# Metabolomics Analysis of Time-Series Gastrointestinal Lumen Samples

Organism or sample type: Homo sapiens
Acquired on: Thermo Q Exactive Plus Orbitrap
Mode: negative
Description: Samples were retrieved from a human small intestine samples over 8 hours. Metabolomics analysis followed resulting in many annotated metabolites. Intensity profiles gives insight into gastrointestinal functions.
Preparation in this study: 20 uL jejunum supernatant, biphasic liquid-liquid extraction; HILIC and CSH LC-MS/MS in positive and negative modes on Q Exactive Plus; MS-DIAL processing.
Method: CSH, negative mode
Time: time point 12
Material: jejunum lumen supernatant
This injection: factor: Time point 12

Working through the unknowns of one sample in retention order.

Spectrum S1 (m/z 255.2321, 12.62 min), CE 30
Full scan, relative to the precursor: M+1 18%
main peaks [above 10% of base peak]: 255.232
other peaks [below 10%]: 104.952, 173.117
Tentative composition C16H31O2-.

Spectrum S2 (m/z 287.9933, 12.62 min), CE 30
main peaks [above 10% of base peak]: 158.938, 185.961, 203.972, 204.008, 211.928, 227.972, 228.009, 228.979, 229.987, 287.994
Reads as inorganic or metal-containing ion. The spectrum may be mixed.

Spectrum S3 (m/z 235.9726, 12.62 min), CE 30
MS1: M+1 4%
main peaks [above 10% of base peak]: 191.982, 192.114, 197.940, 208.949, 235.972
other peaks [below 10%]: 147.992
Reads as inorganic or metal-containing ion.

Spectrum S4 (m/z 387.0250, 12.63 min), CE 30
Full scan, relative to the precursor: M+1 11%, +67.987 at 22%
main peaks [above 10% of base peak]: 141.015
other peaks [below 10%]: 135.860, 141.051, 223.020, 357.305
Probably not a sample metabolite as such: salt cluster ion, C10H15O10Na4-.

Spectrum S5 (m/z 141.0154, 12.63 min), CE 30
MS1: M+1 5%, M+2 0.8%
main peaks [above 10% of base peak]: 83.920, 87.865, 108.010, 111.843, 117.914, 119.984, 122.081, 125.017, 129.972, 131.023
Reads as inorganic or metal-containing ion.

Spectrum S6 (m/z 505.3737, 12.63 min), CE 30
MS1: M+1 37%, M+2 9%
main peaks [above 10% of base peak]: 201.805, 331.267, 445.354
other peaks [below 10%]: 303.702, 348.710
Tentative composition C27H53O8-. This scan alone may not settle the call.

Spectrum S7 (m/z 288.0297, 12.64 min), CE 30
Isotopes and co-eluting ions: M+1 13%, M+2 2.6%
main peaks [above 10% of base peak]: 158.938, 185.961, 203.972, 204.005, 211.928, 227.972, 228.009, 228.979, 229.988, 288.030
Reads as inorganic or metal-containing ion.

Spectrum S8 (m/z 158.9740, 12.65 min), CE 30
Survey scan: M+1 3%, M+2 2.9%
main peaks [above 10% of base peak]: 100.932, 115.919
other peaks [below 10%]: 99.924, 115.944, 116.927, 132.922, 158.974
Reads as inorganic or metal-containing ion.

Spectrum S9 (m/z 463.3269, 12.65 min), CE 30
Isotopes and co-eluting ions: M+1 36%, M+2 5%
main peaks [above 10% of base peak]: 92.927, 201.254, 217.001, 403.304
Tentative composition C24H47O8-. This scan alone may not settle the call. Much of the strong signal is not assigned to this ion.

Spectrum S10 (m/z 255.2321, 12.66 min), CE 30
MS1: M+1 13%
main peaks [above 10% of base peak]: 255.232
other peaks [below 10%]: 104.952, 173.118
Tentative composition C16H31O2-.

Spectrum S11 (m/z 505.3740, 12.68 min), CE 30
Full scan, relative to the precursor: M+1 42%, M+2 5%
main peaks [above 10% of base peak]: 148.029, 331.265, 445.352 [C25H49O6- loss of C2H4O2]
other peaks [below 10%]: 150.904
Tentative composition C27H53O8-.

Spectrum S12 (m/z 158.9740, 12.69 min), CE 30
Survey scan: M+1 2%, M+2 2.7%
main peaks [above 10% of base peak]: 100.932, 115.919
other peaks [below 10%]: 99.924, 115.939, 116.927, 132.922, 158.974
Reads as inorganic or metal-containing ion.

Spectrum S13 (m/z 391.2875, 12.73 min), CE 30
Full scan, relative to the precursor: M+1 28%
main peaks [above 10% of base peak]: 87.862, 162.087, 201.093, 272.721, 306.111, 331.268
Tentative composition C21H43O4S-. This scan alone may not settle the call.

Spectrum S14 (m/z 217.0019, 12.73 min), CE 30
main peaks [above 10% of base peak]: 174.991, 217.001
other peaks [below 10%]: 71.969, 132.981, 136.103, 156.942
Precursor loses C2H2O to 174.991. Formula candidates: C7H6ClN2O4- 0.17. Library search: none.

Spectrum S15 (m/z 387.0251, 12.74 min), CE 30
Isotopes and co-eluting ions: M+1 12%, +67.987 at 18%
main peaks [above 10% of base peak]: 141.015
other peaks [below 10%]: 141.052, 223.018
Probably not a sample metabolite as such: salt cluster ion, C10H15O10Na4-.

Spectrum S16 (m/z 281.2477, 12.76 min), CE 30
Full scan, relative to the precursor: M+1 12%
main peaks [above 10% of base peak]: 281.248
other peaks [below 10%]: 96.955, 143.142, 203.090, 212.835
Tentative composition C18H33O2-.

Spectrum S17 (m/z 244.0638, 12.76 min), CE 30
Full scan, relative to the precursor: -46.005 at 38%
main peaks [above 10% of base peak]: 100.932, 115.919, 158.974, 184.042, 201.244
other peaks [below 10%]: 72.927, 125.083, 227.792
Precursor loses C2H4O2 to 184.042. No formula scored well. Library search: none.

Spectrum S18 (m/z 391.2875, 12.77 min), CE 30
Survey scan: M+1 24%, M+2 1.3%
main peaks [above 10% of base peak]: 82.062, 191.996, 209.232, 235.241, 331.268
Tentative composition C21H43O4S-. This scan alone may not settle the call.

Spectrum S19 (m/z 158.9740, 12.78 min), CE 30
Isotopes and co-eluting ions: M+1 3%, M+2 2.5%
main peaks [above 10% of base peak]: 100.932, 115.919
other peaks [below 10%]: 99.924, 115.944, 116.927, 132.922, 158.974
Reads as inorganic or metal-containing ion.

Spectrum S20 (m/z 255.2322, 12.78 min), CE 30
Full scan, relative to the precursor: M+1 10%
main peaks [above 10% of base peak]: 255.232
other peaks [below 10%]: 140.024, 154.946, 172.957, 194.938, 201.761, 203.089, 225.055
Tentative composition C16H31O2-.

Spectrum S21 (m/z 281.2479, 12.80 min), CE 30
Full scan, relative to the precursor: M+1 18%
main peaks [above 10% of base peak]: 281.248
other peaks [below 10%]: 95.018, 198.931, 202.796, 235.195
The ion is C18H33O2-.

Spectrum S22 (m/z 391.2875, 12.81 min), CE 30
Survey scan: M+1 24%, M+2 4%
main peaks [above 10% of base peak]: 197.100 [C11H17OS-], 235.160, 237.259, 331.267 [C19H39O2S- loss of C2H4O2]
Tentative composition C21H43O4S-. This scan alone may not settle the call.
Candidates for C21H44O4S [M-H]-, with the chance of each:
  3-octadecylsulfonylpropane-1,2-diol, CCCCCCCCCCCCCCCCCCS(=O)(=O)CC(O)CO, p=14%
  something else, p=86%

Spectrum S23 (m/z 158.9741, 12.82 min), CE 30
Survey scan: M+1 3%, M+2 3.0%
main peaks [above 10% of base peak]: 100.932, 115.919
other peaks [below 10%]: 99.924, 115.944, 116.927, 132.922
Reads as inorganic or metal-containing ion.

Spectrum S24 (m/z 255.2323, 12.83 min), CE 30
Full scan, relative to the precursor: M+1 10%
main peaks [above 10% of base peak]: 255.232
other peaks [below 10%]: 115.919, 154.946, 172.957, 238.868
Tentative composition C16H31O2-.

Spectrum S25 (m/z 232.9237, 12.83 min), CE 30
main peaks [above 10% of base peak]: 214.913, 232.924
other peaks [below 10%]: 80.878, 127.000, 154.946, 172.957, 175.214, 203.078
Reads as inorganic or metal-containing ion.

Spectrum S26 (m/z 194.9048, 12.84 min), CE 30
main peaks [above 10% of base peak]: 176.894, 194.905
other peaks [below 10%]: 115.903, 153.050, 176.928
Reads as inorganic or metal-containing ion.

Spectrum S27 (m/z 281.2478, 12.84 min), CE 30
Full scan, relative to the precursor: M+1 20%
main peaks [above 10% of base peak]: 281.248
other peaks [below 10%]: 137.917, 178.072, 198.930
Ion C18H33O2-, likely [M-H]- of C18H34O2; structure open.

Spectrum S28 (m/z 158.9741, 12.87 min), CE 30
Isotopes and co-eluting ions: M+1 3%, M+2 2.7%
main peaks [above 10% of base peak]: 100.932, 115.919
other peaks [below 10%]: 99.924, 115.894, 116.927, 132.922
Reads as inorganic or metal-containing ion.

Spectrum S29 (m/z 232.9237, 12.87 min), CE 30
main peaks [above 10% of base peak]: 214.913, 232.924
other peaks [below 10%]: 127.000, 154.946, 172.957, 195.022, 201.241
Reads as inorganic or metal-containing ion.

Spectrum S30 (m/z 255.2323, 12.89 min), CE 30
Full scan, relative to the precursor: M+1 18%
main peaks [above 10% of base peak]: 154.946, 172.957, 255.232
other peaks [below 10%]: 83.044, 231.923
The ion is C16H31O2-.

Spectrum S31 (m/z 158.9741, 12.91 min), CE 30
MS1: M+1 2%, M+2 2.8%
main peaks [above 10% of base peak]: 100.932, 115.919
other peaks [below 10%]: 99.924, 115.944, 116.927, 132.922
Reads as inorganic or metal-containing ion.

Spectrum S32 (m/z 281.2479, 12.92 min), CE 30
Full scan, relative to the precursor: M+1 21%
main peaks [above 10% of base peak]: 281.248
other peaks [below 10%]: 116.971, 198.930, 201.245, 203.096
Ion C18H33O2-, likely [M-H]- of C18H34O2; structure open.

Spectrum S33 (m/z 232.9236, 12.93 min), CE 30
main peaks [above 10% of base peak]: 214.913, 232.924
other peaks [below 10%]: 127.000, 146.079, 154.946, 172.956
Reads as inorganic or metal-containing ion.

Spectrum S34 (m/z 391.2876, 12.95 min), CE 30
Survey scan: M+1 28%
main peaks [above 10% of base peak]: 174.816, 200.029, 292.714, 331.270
Tentative composition C21H43O4S-. This scan alone may not settle the call.
